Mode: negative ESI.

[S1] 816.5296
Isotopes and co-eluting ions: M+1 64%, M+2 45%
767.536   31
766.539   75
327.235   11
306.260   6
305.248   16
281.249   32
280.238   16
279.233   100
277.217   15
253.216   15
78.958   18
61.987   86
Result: Ion formula probably C44H80ClNO8P-. Retention time: 386 s. CE 40.

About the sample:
Organism or sample type: Homo sapiens
Mass spectrometer: Thermo Q Exactive HF-X Orbitrap
Sample: material: gastric cancer cells; strain: SNU-668 Erastin-resistant; method: negative ion mode; genotype: non-targeting control shRNA; chromatography: Reversed phase; ACQUITY UPLC HSS T3 (100 x 2.1 mm, 1.8 µm); treatment: Control
Title: Metabolomic Profiling of Gastric Cancer Post-ESRP1 Gene Knockout
Accession: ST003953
